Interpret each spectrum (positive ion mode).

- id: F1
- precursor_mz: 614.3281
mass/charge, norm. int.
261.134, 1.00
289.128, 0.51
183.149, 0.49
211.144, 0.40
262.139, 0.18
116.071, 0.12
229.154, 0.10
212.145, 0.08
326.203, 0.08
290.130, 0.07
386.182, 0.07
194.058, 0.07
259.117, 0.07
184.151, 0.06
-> Tentative composition C30H44N7O7+. (p = 0.57). It comes off at 265 s.
Annotated peaks: m/z 326.203 C11H28N5O6+; m/z 229.154 C11H21N2O3+; m/z 211.144 C11H19N2O2+; m/z 183.149 C10H19N2O+; m/z 116.071 C5H10NO2+

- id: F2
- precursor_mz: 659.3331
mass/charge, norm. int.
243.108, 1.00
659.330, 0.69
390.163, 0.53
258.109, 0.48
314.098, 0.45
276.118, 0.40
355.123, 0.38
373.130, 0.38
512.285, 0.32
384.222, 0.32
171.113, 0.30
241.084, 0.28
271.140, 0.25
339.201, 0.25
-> Likely formula C27H46N8O11 ([M+H]+, ion C27H47N8O11+). (p = 0.86). It comes off at 120 s.
Annotated peaks: m/z 659.330 C27H47N8O11+ precursor; m/z 373.130 C9H21N6O10+; m/z 171.113 C8H15N2O2+
Structure candidates for C27H46N8O11 [M+H]+, most likely first: CCC(C)C(N)C(=O)NCC(=O)NC(C(=O)NC(CC(N)=O)C(=O)NC(CCC(N)=O)C(=O)NC(CCC(=O)O)C(=O)O)C(C)C (in silico) (0.16); something else (0.84)

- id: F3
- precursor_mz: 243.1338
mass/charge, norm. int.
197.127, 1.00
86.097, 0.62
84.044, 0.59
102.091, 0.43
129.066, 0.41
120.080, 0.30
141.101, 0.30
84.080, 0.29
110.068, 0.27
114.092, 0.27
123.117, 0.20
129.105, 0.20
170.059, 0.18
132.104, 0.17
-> Likely formula C11H18N2O4 ([M+H]+, ion C11H19N2O4+). Likely class: Carboxylic acids and derivatives. (p = 0.86). It comes off at 136 s.
Annotated peaks: m/z 197.127 C10H17N2O2+ (loss of CH2O2); m/z 141.101 C7H13N2O+; m/z 129.066 C5H9N2O2+; m/z 123.117 C9H15+; m/z 120.080 C8H10N+; m/z 114.092 C6H12NO+; m/z 102.091 C5H12NO+; m/z 86.097 C5H12N+; m/z 84.080 C5H10N+; m/z 84.044 C4H6NO+
Structure candidates for C11H18N2O4 [M+H]+, most likely first: Pyroglutamylleucine, CC(C)CC(NC(=O)C1CCC(=O)N1)C(=O)O (0.29); 2-[(5-oxopyrrolidine-2-carbonyl)amino]hexanoic acid, CCCCC(NC(=O)C1CCC(=O)N1)C(=O)O (0.06); PyroglutamylIsoleucine, CCC(C)C(NC(=O)C1CCC(=O)N1)C(=O)O (0.04); something else (0.61)

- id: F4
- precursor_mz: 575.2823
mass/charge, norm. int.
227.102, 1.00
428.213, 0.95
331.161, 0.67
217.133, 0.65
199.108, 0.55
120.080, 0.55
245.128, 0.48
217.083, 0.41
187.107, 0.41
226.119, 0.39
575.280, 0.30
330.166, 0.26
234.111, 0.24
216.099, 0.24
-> Tentatively NC(=O)CCC(NC(=O)C1CCCN1C(=O)C1CCCN1C(=O)C(N)Cc1ccccc1)C(=O)NC(CO)C(=O)O or a related isomer (C27H38N6O8, [M+H]+). Likely class: Polypeptides. (p = 0.69). It comes off at 118 s.
Annotated peaks: m/z 575.280 C27H39N6O8+ precursor; m/z 245.128 C14H17N2O2+; m/z 226.119 C10H16N3O3+; m/z 217.133 C13H17N2O+; m/z 216.099 C8H14N3O4+; m/z 199.108 C9H15N2O3+; m/z 187.107 C8H15N2O3+; m/z 120.080 C8H10N+
Structure candidates for C27H38N6O8 [M+H]+, most likely first: NC(=O)CCC(NC(=O)C1CCCN1C(=O)C1CCCN1C(=O)C(N)Cc1ccccc1)C(=O)NC(CO)C(=O)O (0.69); something else (0.31)

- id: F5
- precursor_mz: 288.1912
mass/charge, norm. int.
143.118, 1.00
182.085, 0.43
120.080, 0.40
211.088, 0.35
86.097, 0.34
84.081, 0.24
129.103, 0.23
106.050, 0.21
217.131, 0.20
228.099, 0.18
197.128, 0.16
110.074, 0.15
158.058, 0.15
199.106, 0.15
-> Likely formula C13H25N3O4 ([M+H]+, ion C13H26N3O4+). A better scan would help confirm this. (p = 0.87). It comes off at 125 s.
Annotated peaks: m/z 199.106 C9H15N2O3+ (loss of C4H11NO); m/z 197.128 C10H17N2O2+ (loss of C3H9NO2); m/z 158.058 C10H8NO+; m/z 143.118 C7H15N2O+; m/z 129.103 C6H13N2O+; m/z 120.080 C8H10N+; m/z 106.050 C3H8NO3+; m/z 86.097 C5H12N+; m/z 84.081 C5H10N+
Structure candidates for C13H25N3O4 [M+H]+, most likely first: Ile-Gly-Val, CCC(C)C(N)C(=O)NCC(=O)NC(C(=O)O)C(C)C (0.11); Leu-Gly-Val, CC(C)CC(N)C(=O)NCC(=O)NC(C(=O)O)C(C)C (0.09); something else (0.80)

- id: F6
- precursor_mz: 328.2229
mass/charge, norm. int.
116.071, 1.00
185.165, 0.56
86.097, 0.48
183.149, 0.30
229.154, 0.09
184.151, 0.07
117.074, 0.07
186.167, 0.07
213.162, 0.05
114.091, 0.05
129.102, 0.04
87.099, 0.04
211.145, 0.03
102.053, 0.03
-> Tentatively Ile-Val-Pro, CCC(C)C(N)C(=O)NC(C(=O)N1CCCC1C(=O)O)C(C)C or a related isomer (C16H29N3O4, [M+H]+). Likely class: Carboxylic acids and derivatives. (p = 0.52). It comes off at 144 s.
Annotated peaks: m/z 229.154 C11H21N2O3+ (loss of C5H9NO); m/z 213.162 C11H21N2O2+; m/z 185.165 C10H21N2O+; m/z 183.149 C10H19N2O+; m/z 129.102 C6H13N2O+; m/z 116.071 C5H10NO2+; m/z 114.091 C6H12NO+; m/z 86.097 C5H12N+
Structure candidates for C16H29N3O4 [M+H]+, most likely first: Val-Leu-Pro, CC(C)CC(NC(=O)C(N)C(C)C)C(=O)N1CCCC1C(=O)O (0.29); Val-Ile-Pro, CCC(C)C(NC(=O)C(N)C(C)C)C(=O)N1CCCC1C(=O)O (0.15); Ile-Val-Pro, CCC(C)C(N)C(=O)NC(C(=O)N1CCCC1C(=O)O)C(C)C (0.03); Leu-Val-Pro, CC(C)CC(N)C(=O)NC(C(=O)N1CCCC1C(=O)O)C(C)C (0.03); something else (0.50)

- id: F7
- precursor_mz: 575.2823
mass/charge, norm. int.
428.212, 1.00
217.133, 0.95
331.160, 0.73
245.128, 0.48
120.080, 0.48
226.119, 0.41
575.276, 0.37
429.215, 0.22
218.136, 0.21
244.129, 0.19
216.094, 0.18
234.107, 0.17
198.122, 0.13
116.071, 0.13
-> Likely NC(=O)CCC(NC(=O)C1CCCN1C(=O)C1CCCN1C(=O)C(N)Cc1ccccc1)C(=O)NC(CO)C(=O)O or a close isomer (C27H38N6O8, [M+H]+). Likely class: Polypeptides. (p = 0.75). It comes off at 136 s.
Annotated peaks: m/z 575.276 C27H39N6O8+ precursor; m/z 245.128 C14H17N2O2+; m/z 244.129 C10H18N3O4+; m/z 234.107 C8H16N3O5+; m/z 226.119 C10H16N3O3+; m/z 217.133 C13H17N2O+; m/z 120.080 C8H10N+; m/z 116.071 C5H10NO2+
Structure candidates for C27H38N6O8 [M+H]+, most likely first: NC(=O)CCC(NC(=O)C1CCCN1C(=O)C1CCCN1C(=O)C(N)Cc1ccccc1)C(=O)NC(CO)C(=O)O (0.75); something else (0.25)

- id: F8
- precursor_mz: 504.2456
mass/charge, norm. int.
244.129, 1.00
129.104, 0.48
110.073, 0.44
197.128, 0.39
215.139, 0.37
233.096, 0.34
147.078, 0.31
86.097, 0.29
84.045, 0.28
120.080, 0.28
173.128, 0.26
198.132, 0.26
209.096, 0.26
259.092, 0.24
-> Low-mass fragments fit 86.097 C5H12N+, 84.045 C4H6NO+. Commonly read as 86.097 (leucine or isoleucine immonium), 84.045 (glutamate or glutamine fragment), though other structures fit. It comes off at 166 s.

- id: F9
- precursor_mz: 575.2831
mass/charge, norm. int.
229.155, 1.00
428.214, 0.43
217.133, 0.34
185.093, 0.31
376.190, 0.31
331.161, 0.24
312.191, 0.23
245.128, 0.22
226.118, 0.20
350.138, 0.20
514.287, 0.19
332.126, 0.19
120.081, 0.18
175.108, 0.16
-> Tentatively NC(=O)CCC(NC(=O)C1CCCN1C(=O)C1CCCN1C(=O)C(N)Cc1ccccc1)C(=O)NC(CO)C(=O)O or a related isomer (C27H38N6O8, [M+H]+). Likely class: Polypeptides. (p = 0.56). It comes off at 148 s.
Annotated peaks: m/z 332.126 C16H18N3O5+; m/z 245.128 C14H17N2O2+; m/z 229.155 C11H21N2O3+; m/z 226.118 C10H16N3O3+; m/z 217.133 C13H17N2O+; m/z 185.093 C8H13N2O3+; m/z 175.108 C7H15N2O3+; m/z 120.081 C8H10N+
Structure candidates for C27H38N6O8 [M+H]+, most likely first: NC(=O)CCC(NC(=O)C1CCCN1C(=O)C1CCCN1C(=O)C(N)Cc1ccccc1)C(=O)NC(CO)C(=O)O (0.56); something else (0.44)

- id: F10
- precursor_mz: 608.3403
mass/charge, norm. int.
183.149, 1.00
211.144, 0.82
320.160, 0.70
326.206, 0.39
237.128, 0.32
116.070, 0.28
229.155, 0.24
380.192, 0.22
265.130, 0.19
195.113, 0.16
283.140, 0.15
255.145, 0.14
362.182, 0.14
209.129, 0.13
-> Likely formula C28H45N7O8 ([M+H]+, ion C28H46N7O8+). (p = 0.85). It comes off at 216 s.
Annotated peaks: m/z 229.155 C11H21N2O3+; m/z 211.144 C11H19N2O2+; m/z 209.129 C11H17N2O2+; m/z 195.113 C10H15N2O2+; m/z 183.149 C10H19N2O+; m/z 116.070 C5H10NO2+

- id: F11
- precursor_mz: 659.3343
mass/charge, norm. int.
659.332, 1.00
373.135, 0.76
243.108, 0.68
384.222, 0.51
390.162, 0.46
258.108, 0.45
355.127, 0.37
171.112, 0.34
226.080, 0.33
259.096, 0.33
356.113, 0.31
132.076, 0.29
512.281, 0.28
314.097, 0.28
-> Likely formula C27H46N8O11 ([M+H]+, ion C27H47N8O11+). (p = 0.86). It comes off at 129 s.
Annotated peaks: m/z 659.332 C27H47N8O11+ precursor; m/z 132.076 C4H10N3O2+
Structure candidates for C27H46N8O11 [M+H]+, most likely first: CCC(C)C(N)C(=O)NCC(=O)NC(C(=O)NC(CC(N)=O)C(=O)NC(CCC(N)=O)C(=O)NC(CCC(=O)O)C(=O)O)C(C)C (in silico) (0.16); something else (0.84)

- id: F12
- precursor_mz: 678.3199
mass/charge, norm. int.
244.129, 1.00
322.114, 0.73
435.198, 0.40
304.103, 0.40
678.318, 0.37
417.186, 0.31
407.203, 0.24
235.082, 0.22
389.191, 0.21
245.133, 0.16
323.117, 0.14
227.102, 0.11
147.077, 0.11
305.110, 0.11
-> Tentative composition C29H44N9O10+. (p = 0.61). It comes off at 117 s.
Annotated peaks: m/z 678.318 C29H44N9O10+ precursor; m/z 147.077 C5H11N2O3+

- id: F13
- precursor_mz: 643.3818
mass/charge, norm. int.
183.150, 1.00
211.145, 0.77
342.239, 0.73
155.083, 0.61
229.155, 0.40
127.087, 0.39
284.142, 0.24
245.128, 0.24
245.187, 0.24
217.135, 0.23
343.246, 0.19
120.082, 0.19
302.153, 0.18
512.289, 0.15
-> Tentatively CCC(C)C(NC(=O)C1CCCN1C(=O)C(Cc1ccccc1)NC(=O)C1CCCN1C(=O)CN)C(=O)NC(CC(C)C)C(=O)O or a related isomer (C33H50N6O7, [M+H]+). Likely class: Polypeptides. (p = 0.50). It comes off at 251 s.
Annotated peaks: m/z 245.128 C14H17N2O2+; m/z 229.155 C11H21N2O3+; m/z 217.135 C13H17N2O+; m/z 211.145 C11H19N2O2+; m/z 183.150 C10H19N2O+; m/z 155.083 C7H11N2O2+; m/z 127.087 C6H11N2O+; m/z 120.082 C8H10N+
Structure candidates for C33H50N6O7 [M+H]+, most likely first: CCC(C)C(NC(=O)C(NC(=O)C1CCCN1C(=O)C(Cc1ccccc1)NC(=O)C1CCCN1C(=O)CN)C(C)CC)C(=O)O (0.09); CCC(C)C(NC(=O)C1CCCN1C(=O)C(Cc1ccccc1)NC(=O)C1CCCN1C(=O)CN)C(=O)NC(CC(C)C)C(=O)O (0.03); something else (0.88)

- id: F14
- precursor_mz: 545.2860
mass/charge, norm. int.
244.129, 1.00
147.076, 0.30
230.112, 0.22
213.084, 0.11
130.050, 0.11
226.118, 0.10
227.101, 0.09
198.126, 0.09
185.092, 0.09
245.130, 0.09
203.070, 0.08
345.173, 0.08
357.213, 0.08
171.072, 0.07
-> Tentative composition C23H41N6O9+. A better scan would help confirm this. (p = 0.73). It comes off at 128 s.
Annotated peaks: m/z 244.129 C10H18N3O4+; m/z 226.118 C10H16N3O3+; m/z 198.126 C14H16N+; m/z 185.092 C8H13N2O3+; m/z 147.076 C5H11N2O3+; m/z 130.050 C5H8NO3+
Structure candidates for C23H40N6O9 [M+H]+, most likely first: CC(C)C(NC(=O)C1CCCN1C(=O)C(NC(=O)C(CCC(N)=O)NC(=O)C(N)C(C)O)C(C)O)C(=O)O (in silico) (0.14); something else (0.86)

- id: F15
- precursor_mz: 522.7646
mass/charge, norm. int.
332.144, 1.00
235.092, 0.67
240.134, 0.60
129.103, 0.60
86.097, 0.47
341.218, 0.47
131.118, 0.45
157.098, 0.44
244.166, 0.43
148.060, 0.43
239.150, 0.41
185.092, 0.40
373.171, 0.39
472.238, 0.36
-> Low-mass fragments fit 86.097 C5H12N+. Commonly read as 86.097 (leucine or isoleucine immonium), though other structures fit. It comes off at 147 s.

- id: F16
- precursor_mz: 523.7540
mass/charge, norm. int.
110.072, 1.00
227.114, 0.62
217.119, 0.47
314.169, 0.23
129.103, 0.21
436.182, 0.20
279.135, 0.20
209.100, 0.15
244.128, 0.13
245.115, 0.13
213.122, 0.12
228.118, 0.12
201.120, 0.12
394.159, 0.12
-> Unknown. It comes off at 165 s.

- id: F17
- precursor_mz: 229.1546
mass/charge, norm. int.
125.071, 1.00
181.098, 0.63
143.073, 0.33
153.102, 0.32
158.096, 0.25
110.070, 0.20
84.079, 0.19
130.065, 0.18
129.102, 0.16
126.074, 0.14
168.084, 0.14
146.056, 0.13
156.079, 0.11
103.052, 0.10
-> Tentative composition C11H21N2O3+. A better scan would help confirm this. (p = 0.76). It comes off at 135 s.
Annotated peaks: m/z 181.098 C9H13N2O2+ (loss of C2H8O); m/z 158.096 C11H12N+ (loss of H9NO3); m/z 153.102 C8H13N2O+ (loss of C3H8O2); m/z 130.065 C9H8N+ (loss of C2H13NO3); m/z 129.102 C6H13N2O+; m/z 125.071 C6H9N2O+; m/z 103.052 C3H7N2O2+; m/z 84.079 C5H10N+

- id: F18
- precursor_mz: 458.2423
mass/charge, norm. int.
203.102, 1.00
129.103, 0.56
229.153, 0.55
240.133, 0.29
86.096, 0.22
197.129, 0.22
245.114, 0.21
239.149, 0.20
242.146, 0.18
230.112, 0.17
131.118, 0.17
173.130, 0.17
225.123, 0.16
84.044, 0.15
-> Low-mass fragments fit 86.096 C5H12N+. Commonly read as 86.096 (leucine or isoleucine immonium), though other structures fit. It comes off at 133 s.

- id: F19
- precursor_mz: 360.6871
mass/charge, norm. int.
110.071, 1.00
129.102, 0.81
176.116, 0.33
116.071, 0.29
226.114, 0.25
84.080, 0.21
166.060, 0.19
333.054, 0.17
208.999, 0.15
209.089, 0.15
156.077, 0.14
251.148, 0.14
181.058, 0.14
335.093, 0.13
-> Low-mass fragments fit 116.071 C5H10NO2+, 84.080 C5H10N+. Commonly read as 84.080 (lysine or pipecolate immonium), though other structures fit. It comes off at 117 s.

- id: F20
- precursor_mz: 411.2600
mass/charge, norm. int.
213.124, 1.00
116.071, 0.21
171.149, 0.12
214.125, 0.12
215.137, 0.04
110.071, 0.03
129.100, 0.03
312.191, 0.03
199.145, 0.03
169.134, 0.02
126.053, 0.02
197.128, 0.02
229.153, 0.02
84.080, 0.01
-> Likely CC(C)C(N)C(=O)NC(C(=O)N1CCCC1C(=O)N1CCCC1C(=O)O)C(C)C or a close isomer (C20H34N4O5, [M+H]+). Likely class: Polypeptides. (p = 0.77). It comes off at 144 s.
Annotated peaks: m/z 213.124 C10H17N2O3+; m/z 171.149 C9H19N2O+; m/z 116.071 C5H10NO2+
Structure candidates for C20H34N4O5 [M+H]+, most likely first: CC(C)C(N)C(=O)NC(C(=O)N1CCCC1C(=O)N1CCCC1C(=O)O)C(C)C (0.77); something else (0.23)

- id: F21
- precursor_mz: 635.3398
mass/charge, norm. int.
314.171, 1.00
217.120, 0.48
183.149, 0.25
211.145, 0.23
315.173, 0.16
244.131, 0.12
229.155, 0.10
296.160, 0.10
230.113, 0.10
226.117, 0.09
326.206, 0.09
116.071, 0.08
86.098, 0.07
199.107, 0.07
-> Likely formula C30H46N6O9 ([M+H]+, ion C30H47N6O9+). (p = 0.87). It comes off at 207 s.
Annotated peaks: m/z 314.171 C14H24N3O5+; m/z 230.113 C9H16N3O4+; m/z 229.155 C11H21N2O3+; m/z 211.145 C11H19N2O2+; m/z 199.107 C9H15N2O3+; m/z 183.149 C10H19N2O+; m/z 116.071 C5H10NO2+; m/z 86.098 C5H12N+
Structure candidates for C30H46N6O9 [M+H]+, most likely first: CC(C)CC(NC(=O)C1CCCN1C(=O)C1CCC(=O)N1)C(=O)N1CCCC1C(=O)N1CCCC1C(=O)NC(C(=O)O)C(C)O (in silico) (0.13); CCC(C)C(NC(=O)C1CCCN1C(=O)C1CCC(=O)N1)C(=O)N1CCCC1C(=O)N1CCCC1C(=O)NC(C(=O)O)C(C)O (in silico) (0.03); something else (0.84)

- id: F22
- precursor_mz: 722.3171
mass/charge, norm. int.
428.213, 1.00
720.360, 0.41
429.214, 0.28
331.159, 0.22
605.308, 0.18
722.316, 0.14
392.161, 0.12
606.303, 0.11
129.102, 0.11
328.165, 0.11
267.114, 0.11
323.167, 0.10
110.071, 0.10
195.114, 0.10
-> Likely formula C32H47N7O10S ([M+H]+, ion C32H48N7O10S+). A better scan would help confirm this. (p = 0.75). It comes off at 125 s.
Annotated peaks: m/z 722.316 C32H48N7O10S+ precursor; m/z 129.102 C6H13N2O+; m/z 110.071 C5H8N3+
Structure candidates for C32H47N7O10S [M+H]+, most likely first: CS(=O)CCC(N)C(=O)NC(Cc1ccccc1)C(=O)N1CCCC1C(=O)N1CCCC1C(=O)NC(CCC(N)=O)C(=O)NC(CO)C(=O)O (in silico) (0.14); something else (0.86)

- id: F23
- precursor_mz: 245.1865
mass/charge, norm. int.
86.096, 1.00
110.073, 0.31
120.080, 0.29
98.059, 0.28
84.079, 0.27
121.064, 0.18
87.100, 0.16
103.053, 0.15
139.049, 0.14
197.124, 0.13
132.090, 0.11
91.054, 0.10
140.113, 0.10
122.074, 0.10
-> Low-mass fragments fit 86.096 C5H12N+, 84.079 C5H10N+. Commonly read as 86.096 (leucine or isoleucine immonium), 84.079 (lysine or pipecolate immonium), though other structures fit. Ranked ion formulas (unconfirmed): C12H25N2O3+ (score 0.38, explains 60%). It comes off at 112 s.

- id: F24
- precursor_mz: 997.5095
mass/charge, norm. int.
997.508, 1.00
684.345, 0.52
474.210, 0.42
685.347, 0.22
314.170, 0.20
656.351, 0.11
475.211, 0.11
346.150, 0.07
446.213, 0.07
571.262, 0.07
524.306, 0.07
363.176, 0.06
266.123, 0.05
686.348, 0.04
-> Likely formula C46H68N12O13 ([M+H]+, ion C46H69N12O13+). (p = 0.73). It comes off at 177 s.
Structure candidates for C46H68N12O13 [M+H]+, most likely first: CC(C)CC(NC(=O)C1CCCN1C(=O)C(CCC(N)=O)NC(=O)C(Cc1cnc[nH]1)NC(=O)C1CCCN1C(=O)C1CCC(=O)N1)C(=O)N1CCCC1C(=O)N1CCCC1C(=O)NC(C(=O)O)C(C)O (in silico) (0.08); CCC(C)C(NC(=O)C1CCCN1C(=O)C(CCC(N)=O)NC(=O)C(Cc1cnc[nH]1)NC(=O)C1CCCN1C(=O)C1CCC(=O)N1)C(=O)N1CCCC1C(=O)N1CCCC1C(=O)NC(C(=O)O)C(C)O (in silico) (0.03); something else (0.89)

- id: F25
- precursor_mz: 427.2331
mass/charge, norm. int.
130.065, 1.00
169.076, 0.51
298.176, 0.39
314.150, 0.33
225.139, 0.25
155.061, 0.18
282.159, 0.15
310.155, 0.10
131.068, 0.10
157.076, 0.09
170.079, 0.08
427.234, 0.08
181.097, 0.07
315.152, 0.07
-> Ranked ion formulas (unconfirmed): C23H31N4O4+ (score 0.17, explains 100%). It comes off at 237 s.

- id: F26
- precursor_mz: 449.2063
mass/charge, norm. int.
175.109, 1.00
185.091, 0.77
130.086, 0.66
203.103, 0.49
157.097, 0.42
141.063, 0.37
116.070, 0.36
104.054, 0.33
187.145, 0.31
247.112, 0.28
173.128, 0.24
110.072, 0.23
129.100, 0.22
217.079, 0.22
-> Tentatively CSCCC(NC(=O)C(NC(=O)C(N)C(C)O)C(C)O)C(=O)N1CCCC1C(=O)O or a related isomer (C18H32N4O7S, [M+H]+). Likely class: Carboxylic acids and derivatives. (p = 0.54). It comes off at 123 s.
Annotated peaks: m/z 203.103 C8H15N2O4+; m/z 187.145 C9H19N2O2+; m/z 185.091 C8H13N2O3+; m/z 175.109 C7H15N2O3+; m/z 173.128 C8H17N2O2+; m/z 157.097 C7H13N2O2+; m/z 130.086 C6H12NO2+; m/z 116.070 C5H10NO2+; m/z 110.072 C5H8N3+; m/z 104.054 C4H10NS+
Structure candidates for C18H32N4O7S [M+H]+, most likely first: CSCCC(NC(=O)C(NC(=O)C(N)C(C)O)C(C)O)C(=O)N1CCCC1C(=O)O (0.54); something else (0.46)

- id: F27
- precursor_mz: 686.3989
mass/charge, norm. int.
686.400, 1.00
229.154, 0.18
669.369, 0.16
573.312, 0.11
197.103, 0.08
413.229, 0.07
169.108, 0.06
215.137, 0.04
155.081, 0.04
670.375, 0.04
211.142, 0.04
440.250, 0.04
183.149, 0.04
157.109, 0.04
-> Tentatively CCC(C)C(NC(=O)C1CCCN1C(=O)C(Cc1ccccc1)NC(=O)C1CCCN1C(=O)CNC(=O)C(N)CCCNC(=N)N)C(=O)O or a related isomer (C33H51N9O7, [M+H]+). Likely class: Polypeptides. (p = 0.62). It comes off at 214 s.
Annotated peaks: m/z 686.400 C33H52N9O7+ precursor; m/z 669.369 C33H49N8O7+ (loss of NH3); m/z 183.149 C10H19N2O+; m/z 169.108 C7H13N4O+; m/z 157.109 C6H13N4O+; m/z 155.081 C7H11N2O2+
Structure candidates for C33H51N9O7 [M+H]+, most likely first: CCC(C)C(NC(=O)C1CCCN1C(=O)C(Cc1ccccc1)NC(=O)C1CCCN1C(=O)CNC(=O)C(N)CCCNC(=N)N)C(=O)O (0.62); CC(C)CC(NC(=O)C1CCCN1C(=O)C(Cc1ccccc1)NC(=O)C1CCCN1C(=O)CNC(=O)C(N)CCCNC(=N)N)C(=O)O (in silico) (0.03); something else (0.35)

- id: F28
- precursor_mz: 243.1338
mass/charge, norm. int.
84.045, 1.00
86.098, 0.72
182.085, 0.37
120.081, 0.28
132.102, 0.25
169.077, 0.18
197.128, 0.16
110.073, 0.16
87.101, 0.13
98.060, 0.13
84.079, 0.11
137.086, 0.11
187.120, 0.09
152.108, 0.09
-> Tentative composition C11H19N2O4+. Likely class: Carboxylic acids and derivatives. (p = 0.63). It comes off at 162 s.
Annotated peaks: m/z 197.128 C10H17N2O2+ (loss of CH2O2); m/z 152.108 C9H14NO+ (loss of C2H5NO3); m/z 132.102 C6H14NO2+; m/z 120.081 C8H10N+; m/z 98.060 C5H8NO+; m/z 86.098 C5H12N+; m/z 84.079 C5H10N+; m/z 84.045 C4H6NO+
Structure candidates for C11H18N2O4 [M+H]+, most likely first: Pyroglutamylleucine, CC(C)CC(NC(=O)C1CCC(=O)N1)C(=O)O (0.13); something else (0.87)

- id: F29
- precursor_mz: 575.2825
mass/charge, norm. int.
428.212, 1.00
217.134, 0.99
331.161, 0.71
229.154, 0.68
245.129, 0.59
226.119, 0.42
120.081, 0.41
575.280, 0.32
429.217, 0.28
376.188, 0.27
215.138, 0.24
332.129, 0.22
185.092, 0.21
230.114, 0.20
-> Tentatively NC(=O)CCC(NC(=O)C1CCCN1C(=O)C1CCCN1C(=O)C(N)Cc1ccccc1)C(=O)NC(CO)C(=O)O or a related isomer (C27H38N6O8, [M+H]+). Likely class: Polypeptides. (p = 0.57). It comes off at 150 s.
Annotated peaks: m/z 575.280 C27H39N6O8+ precursor; m/z 245.129 C14H17N2O2+; m/z 230.114 C9H16N3O4+; m/z 229.154 C11H21N2O3+; m/z 226.119 C10H16N3O3+; m/z 217.134 C13H17N2O+; m/z 215.138 C10H19N2O3+; m/z 185.092 C8H13N2O3+; m/z 120.081 C8H10N+
Structure candidates for C27H38N6O8 [M+H]+, most likely first: NC(=O)CCC(NC(=O)C1CCCN1C(=O)C1CCCN1C(=O)C(N)Cc1ccccc1)C(=O)NC(CO)C(=O)O (0.57); something else (0.43)

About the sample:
Source given for the study: environmental samples
Acquired on: maXis
Preparation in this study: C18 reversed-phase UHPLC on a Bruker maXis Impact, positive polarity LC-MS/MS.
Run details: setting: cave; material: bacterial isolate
Study: Cave Bacteria Metabolic Profiling
